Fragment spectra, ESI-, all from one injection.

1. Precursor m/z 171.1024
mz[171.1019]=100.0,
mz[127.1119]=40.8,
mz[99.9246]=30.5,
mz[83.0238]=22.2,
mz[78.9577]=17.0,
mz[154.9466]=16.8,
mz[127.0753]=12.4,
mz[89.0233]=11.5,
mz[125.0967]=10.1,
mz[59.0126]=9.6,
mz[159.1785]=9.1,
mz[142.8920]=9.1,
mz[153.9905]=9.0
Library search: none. No confident formula. Losses from the precursor: CO2 to 127.1119, CH2O2 to 125.0967. Elutes at 15.4 min. Collision energy 24.

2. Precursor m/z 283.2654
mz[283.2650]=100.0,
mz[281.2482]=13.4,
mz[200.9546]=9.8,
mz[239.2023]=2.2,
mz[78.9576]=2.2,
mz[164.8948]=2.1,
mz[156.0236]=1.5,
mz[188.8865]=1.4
Ion formula probably C18H35O2-. Elutes at 15.4 min. Collision energy 24.

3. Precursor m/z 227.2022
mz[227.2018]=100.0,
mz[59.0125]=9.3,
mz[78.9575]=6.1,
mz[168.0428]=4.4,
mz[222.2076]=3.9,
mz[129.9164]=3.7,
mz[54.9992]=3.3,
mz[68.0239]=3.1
Ion formula C14H27O2-; adduct and structure open. This scan alone may not settle the call. Elutes at 15.5 min. Collision energy 24.

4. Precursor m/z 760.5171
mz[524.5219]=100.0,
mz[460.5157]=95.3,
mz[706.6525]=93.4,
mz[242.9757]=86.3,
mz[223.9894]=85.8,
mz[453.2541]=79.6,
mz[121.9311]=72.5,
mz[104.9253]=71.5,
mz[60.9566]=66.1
Ion formula C40H75NO10P-; adduct and structure open. This scan alone may not settle the call. Much of the strong signal is not assigned to this ion. Elutes at 15.5 min. Collision energy 24.

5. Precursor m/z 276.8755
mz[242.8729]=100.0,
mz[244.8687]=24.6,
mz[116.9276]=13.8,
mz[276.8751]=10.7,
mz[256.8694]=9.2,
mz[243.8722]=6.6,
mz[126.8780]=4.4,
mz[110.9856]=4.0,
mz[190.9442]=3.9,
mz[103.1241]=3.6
Reads as inorganic or metal-containing ion. Confidence 0.80. Elutes at 15.5 min. Collision energy 24.

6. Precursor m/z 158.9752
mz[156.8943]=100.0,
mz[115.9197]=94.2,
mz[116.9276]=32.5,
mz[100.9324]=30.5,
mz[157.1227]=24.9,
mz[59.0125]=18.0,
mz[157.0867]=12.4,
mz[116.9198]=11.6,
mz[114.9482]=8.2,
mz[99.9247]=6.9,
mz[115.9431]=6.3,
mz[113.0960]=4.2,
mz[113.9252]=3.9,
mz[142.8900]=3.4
Reads as inorganic or metal-containing ion. Confidence 0.80. The spectrum may be mixed. Elutes at 15.5 min. Collision energy 24.

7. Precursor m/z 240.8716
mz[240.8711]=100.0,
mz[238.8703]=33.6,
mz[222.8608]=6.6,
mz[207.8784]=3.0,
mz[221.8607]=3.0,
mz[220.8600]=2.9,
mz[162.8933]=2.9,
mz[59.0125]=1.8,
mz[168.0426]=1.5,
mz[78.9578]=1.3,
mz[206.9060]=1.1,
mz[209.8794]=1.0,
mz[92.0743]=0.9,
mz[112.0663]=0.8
Reads as inorganic or metal-containing ion. Confidence 0.80. Elutes at 15.6 min. Collision energy 24.

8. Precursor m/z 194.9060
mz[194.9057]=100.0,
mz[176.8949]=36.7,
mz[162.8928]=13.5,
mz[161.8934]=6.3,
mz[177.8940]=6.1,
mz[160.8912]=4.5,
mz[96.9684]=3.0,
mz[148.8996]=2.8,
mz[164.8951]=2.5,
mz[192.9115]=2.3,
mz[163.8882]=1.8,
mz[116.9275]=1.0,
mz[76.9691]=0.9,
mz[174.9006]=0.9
Reads as inorganic or metal-containing ion. Confidence 0.80. Elutes at 15.6 min. Collision energy 24.

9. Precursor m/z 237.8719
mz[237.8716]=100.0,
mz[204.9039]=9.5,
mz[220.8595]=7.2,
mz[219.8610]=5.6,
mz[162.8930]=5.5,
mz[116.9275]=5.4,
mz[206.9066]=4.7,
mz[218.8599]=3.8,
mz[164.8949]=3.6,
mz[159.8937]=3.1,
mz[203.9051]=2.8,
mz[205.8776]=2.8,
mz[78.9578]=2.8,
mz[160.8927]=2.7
Reads as inorganic or metal-containing ion. Confidence 0.80. Elutes at 15.6 min. Collision energy 24.

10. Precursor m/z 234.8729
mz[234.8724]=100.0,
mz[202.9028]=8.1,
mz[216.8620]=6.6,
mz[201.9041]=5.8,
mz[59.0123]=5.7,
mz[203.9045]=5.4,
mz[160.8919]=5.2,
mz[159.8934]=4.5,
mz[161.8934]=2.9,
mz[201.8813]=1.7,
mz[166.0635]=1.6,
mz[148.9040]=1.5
Reads as inorganic or metal-containing ion. Confidence 0.80. Elutes at 15.6 min. Collision energy 24.

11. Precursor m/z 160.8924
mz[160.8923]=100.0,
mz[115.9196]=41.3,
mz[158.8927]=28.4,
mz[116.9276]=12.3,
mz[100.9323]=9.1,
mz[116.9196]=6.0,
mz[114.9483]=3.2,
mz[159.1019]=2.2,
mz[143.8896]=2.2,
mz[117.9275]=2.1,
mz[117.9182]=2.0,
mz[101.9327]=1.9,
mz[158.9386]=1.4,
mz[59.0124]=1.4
Reads as inorganic or metal-containing ion. Confidence 0.80. Elutes at 15.6 min. Collision energy 24.

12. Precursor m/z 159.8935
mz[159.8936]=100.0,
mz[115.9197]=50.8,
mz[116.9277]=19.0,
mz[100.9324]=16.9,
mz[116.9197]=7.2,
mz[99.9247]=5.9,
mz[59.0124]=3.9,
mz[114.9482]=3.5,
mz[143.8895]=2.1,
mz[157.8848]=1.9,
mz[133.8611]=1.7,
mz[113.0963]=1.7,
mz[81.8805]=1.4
Reads as inorganic or metal-containing ion. Confidence 0.80. Elutes at 15.6 min. Collision energy 24.

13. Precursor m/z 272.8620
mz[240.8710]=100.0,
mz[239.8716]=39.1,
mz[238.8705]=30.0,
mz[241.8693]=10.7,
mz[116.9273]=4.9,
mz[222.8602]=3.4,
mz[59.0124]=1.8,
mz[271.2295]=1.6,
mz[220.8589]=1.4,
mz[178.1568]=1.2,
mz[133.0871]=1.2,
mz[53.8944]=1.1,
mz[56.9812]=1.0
Reads as inorganic or metal-containing ion. Confidence 0.80. Elutes at 15.6 min. Collision energy 24.

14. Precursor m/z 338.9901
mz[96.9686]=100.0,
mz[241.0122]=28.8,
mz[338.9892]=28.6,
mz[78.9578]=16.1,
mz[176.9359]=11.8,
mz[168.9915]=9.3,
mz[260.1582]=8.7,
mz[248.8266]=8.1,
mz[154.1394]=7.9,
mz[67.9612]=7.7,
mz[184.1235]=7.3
Ion formula probably C6H13O12P2-. This scan alone may not settle the call. Elutes at 15.6 min. Collision energy 24.

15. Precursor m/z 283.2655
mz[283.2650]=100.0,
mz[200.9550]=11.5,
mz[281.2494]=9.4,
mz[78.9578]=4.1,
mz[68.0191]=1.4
Ion formula probably C18H35O2-. Elutes at 15.6 min. Collision energy 24.

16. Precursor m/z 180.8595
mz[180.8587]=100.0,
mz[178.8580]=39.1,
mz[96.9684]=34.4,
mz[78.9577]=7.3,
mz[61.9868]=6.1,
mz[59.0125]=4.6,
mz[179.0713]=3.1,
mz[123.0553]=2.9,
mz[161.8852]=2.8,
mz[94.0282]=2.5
Reads as inorganic or metal-containing ion. Confidence 0.80. Elutes at 15.6 min. Collision energy 24.

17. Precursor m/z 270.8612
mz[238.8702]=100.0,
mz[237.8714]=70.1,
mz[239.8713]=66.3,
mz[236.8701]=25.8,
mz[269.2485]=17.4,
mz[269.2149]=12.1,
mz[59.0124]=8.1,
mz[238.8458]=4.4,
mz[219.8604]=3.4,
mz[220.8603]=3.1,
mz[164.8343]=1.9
Reads as inorganic or metal-containing ion. Confidence 0.80. Elutes at 15.6 min. Collision energy 24.

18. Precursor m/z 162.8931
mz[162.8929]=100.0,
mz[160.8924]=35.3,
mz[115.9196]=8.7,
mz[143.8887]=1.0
Reads as inorganic or metal-containing ion. This scan alone may not settle the call. Confidence 0.78. Elutes at 15.6 min. Collision energy 24.

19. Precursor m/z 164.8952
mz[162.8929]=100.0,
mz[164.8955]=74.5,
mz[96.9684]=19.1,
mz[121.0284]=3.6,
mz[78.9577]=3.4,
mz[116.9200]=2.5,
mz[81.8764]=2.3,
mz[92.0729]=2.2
Reads as inorganic or metal-containing ion. Confidence 0.80. Elutes at 15.6 min. Collision energy 24.

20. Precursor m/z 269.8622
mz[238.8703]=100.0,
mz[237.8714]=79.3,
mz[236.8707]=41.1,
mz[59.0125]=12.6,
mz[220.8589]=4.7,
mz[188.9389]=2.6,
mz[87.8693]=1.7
Reads as inorganic or metal-containing ion. Confidence 0.80. The spectrum may be mixed. Elutes at 15.6 min. Collision energy 24.

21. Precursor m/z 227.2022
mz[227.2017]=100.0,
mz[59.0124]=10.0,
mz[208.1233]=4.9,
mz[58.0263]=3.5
Ion formula C14H27O2-; adduct and structure open. This scan alone may not settle the call. Elutes at 15.6 min. Collision energy 24.

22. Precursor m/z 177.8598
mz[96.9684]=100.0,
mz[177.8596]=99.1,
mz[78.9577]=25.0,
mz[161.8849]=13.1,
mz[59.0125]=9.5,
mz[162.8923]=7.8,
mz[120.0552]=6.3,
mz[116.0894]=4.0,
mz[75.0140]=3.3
Reads as inorganic or metal-containing ion. Confidence 0.80. Elutes at 15.6 min. Collision energy 24.

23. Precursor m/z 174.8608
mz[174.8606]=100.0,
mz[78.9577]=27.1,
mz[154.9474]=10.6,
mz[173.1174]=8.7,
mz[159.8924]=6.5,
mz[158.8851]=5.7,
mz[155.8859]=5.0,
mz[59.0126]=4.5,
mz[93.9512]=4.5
Reads as inorganic or metal-containing ion. Confidence 0.80. Elutes at 15.6 min. Collision energy 24.

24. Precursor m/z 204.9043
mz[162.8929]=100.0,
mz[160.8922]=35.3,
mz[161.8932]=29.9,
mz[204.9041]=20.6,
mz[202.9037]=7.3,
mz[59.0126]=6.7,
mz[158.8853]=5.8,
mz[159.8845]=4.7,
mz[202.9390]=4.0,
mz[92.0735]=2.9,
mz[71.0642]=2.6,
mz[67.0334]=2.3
Reads as inorganic or metal-containing ion. Confidence 0.80. Elutes at 15.6 min. Collision energy 24.

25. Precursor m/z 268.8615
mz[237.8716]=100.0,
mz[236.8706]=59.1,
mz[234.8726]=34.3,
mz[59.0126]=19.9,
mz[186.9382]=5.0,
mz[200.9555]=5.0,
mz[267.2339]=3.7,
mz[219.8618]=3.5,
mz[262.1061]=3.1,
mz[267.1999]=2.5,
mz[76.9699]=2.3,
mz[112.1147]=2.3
Reads as inorganic or metal-containing ion. Confidence 0.80. The spectrum may be mixed. Elutes at 15.6 min. Collision energy 24.

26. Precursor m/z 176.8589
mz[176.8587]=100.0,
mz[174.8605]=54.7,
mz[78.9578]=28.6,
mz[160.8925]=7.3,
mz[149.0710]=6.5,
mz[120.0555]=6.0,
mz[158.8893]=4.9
Reads as inorganic or metal-containing ion. Confidence 0.80. Elutes at 15.6 min. Collision energy 24.

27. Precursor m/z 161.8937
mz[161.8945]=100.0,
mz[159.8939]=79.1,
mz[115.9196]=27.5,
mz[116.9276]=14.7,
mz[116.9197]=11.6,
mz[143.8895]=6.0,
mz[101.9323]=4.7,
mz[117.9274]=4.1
Reads as inorganic or metal-containing ion. Confidence 0.80. Elutes at 15.7 min. Collision energy 24.

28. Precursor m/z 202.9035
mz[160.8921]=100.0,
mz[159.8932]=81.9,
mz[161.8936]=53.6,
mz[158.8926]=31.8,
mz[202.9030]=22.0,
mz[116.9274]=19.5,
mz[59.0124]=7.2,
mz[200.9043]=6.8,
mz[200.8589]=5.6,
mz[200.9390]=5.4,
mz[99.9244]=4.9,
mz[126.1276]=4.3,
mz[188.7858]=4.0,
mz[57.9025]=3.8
Reads as inorganic or metal-containing ion. Confidence 0.80. Elutes at 15.7 min. Collision energy 24.

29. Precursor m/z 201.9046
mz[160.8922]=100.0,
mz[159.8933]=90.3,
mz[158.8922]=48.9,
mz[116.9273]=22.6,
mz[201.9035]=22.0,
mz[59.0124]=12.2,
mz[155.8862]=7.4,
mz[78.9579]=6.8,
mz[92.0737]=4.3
Reads as inorganic or metal-containing ion. Confidence 0.80. The spectrum may be mixed. Elutes at 15.7 min. Collision energy 24.

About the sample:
Organism or sample type: Homo sapiens
Instrument: Thermo Q Exactive Orbitrap
Preparation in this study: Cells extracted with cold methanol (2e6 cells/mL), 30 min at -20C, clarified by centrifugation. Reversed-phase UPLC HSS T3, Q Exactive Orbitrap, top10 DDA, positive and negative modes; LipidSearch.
Material: cultured cells
Strain: THP1
Genotype: IFITM3 overexpression
Sample: chromatography: Reversed phase; ACQUITY UPLC HSS T3 (150 x 2.1mm,1.8um); group: THP1 Oe-IFITM3
Study: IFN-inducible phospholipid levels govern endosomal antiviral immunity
